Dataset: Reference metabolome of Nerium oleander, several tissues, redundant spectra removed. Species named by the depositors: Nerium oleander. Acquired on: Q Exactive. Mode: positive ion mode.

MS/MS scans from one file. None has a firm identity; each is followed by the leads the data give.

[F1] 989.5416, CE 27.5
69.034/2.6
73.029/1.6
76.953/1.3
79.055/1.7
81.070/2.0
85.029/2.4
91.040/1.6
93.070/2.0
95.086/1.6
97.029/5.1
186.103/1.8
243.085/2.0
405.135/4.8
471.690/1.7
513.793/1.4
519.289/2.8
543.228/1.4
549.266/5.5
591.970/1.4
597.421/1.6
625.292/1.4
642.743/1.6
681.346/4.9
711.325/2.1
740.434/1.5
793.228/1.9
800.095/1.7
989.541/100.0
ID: By mass alone: 97.029 C5H5O2+, 95.086 C7H11+, 93.070 C7H9+, 85.029 C4H5O2+, 81.070 C6H9+.

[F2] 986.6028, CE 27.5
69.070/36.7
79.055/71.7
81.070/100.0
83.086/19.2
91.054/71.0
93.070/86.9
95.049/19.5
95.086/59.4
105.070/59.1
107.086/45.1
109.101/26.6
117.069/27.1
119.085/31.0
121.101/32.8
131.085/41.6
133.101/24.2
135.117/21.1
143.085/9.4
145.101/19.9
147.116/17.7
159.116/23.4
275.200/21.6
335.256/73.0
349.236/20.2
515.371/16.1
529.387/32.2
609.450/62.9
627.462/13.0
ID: By mass alone: 159.116 C12H15+, 147.116 C11H15+, 145.101 C11H13+, 143.085 C11H11+, 135.117 C10H15+, 133.101 C10H13+, 131.085 C10H11+, 121.101 C9H13+, 119.085 C9H11+, 117.069 C9H9+, 109.101 C8H13+, 107.086 C8H11+, 105.070 C8H9+, 95.086 C7H11+, 95.049 C6H7O+, 93.070 C7H9+, 91.054 C7H7+, 83.086 C6H11+, 81.070 C6H9+, 79.055 C6H7+.

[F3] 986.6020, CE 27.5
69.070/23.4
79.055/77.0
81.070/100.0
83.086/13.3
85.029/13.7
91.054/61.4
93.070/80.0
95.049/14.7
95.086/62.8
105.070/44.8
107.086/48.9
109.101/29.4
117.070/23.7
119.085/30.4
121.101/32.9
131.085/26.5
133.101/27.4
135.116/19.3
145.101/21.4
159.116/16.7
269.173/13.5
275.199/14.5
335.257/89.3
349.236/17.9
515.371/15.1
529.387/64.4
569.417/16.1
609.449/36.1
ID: By mass alone: 159.116 C12H15+, 145.101 C11H13+, 135.116 C10H15+, 133.101 C10H13+, 131.085 C10H11+, 121.101 C9H13+, 119.085 C9H11+, 117.070 C9H9+, 109.101 C8H13+, 107.086 C8H11+, 105.070 C8H9+, 95.086 C7H11+, 95.049 C6H7O+, 93.070 C7H9+, 91.054 C7H7+, 85.029 C4H5O2+, 83.086 C6H11+, 81.070 C6H9+, 79.055 C6H7+, 69.070 C5H9+.

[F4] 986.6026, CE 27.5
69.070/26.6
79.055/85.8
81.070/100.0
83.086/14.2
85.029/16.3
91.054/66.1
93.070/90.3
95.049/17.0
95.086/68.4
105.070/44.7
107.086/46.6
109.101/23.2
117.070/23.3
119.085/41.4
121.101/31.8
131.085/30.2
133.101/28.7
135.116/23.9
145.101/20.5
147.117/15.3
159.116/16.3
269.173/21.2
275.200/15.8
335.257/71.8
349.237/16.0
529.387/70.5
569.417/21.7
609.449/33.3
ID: By mass alone: 159.116 C12H15+, 147.117 C11H15+, 145.101 C11H13+, 135.116 C10H15+, 133.101 C10H13+, 131.085 C10H11+, 121.101 C9H13+, 119.085 C9H11+, 117.070 C9H9+, 109.101 C8H13+, 107.086 C8H11+, 105.070 C8H9+, 95.086 C7H11+, 95.049 C6H7O+, 93.070 C7H9+, 91.054 C7H7+, 85.029 C4H5O2+, 83.086 C6H11+, 81.070 C6H9+, 79.055 C6H7+.

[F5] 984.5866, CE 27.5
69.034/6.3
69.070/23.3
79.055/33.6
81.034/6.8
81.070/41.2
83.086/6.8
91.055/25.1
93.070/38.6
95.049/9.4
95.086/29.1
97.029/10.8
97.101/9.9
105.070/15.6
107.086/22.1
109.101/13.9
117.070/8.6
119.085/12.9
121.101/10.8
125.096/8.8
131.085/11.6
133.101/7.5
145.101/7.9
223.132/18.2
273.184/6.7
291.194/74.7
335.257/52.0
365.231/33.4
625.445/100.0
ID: By mass alone: 145.101 C11H13+, 133.101 C10H13+, 131.085 C10H11+, 125.096 C8H13O+, 121.101 C9H13+, 119.085 C9H11+, 117.070 C9H9+, 109.101 C8H13+, 107.086 C8H11+, 105.070 C8H9+, 97.101 C7H13+, 97.029 C5H5O2+, 95.086 C7H11+, 95.049 C6H7O+, 93.070 C7H9+, 91.055 C7H7+, 83.086 C6H11+, 81.070 C6H9+, 81.034 C5H5O+, 79.055 C6H7+.

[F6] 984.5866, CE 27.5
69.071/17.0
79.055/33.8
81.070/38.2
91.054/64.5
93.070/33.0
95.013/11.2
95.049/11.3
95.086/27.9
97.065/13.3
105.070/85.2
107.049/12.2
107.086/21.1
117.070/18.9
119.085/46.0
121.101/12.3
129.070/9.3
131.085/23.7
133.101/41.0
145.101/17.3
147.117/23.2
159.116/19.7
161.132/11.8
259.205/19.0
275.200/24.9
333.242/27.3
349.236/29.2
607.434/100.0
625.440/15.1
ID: By mass alone: 161.132 C12H17+, 147.117 C11H15+, 145.101 C11H13+, 133.101 C10H13+, 131.085 C10H11+, 129.070 C10H9+, 121.101 C9H13+, 119.085 C9H11+, 117.070 C9H9+, 107.086 C8H11+, 107.049 C7H7O+, 105.070 C8H9+, 97.065 C6H9O+, 95.086 C7H11+, 95.049 C6H7O+, 95.013 C5H3O2+, 93.070 C7H9+, 91.054 C7H7+, 81.070 C6H9+, 79.055 C6H7+.

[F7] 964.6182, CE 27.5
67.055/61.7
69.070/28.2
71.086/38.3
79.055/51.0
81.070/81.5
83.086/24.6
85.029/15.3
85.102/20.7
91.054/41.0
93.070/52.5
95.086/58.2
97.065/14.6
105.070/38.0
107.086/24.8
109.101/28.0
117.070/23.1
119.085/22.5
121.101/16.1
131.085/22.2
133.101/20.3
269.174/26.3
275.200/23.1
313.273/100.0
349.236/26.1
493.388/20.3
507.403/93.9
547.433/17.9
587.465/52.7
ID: By mass alone: 133.101 C10H13+, 131.085 C10H11+, 121.101 C9H13+, 119.085 C9H11+, 117.070 C9H9+, 109.101 C8H13+, 107.086 C8H11+, 105.070 C8H9+, 97.065 C6H9O+, 95.086 C7H11+, 93.070 C7H9+, 91.054 C7H7+, 85.102 C6H13+, 85.029 C4H5O2+, 83.086 C6H11+, 81.070 C6H9+, 79.055 C6H7+, 71.086 C5H11+.

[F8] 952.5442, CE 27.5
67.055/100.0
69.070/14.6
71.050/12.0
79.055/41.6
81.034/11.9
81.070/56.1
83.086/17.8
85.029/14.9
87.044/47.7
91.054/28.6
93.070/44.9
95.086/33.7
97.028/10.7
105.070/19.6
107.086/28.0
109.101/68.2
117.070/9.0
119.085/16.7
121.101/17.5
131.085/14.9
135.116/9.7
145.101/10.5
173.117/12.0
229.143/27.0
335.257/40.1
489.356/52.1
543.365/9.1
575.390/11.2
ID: By mass alone: 173.117 C9H17O3+, 145.101 C11H13+, 131.085 C10H11+, 121.101 C9H13+, 119.085 C9H11+, 117.070 C9H9+, 109.101 C8H13+, 107.086 C8H11+, 105.070 C8H9+, 97.028 C5H5O2+, 95.086 C7H11+, 93.070 C7H9+, 91.054 C7H7+, 87.044 C4H7O2+, 85.029 C4H5O2+, 83.086 C6H11+, 81.070 C6H9+, 81.034 C5H5O+, 79.055 C6H7+, 71.050 C4H7O+.
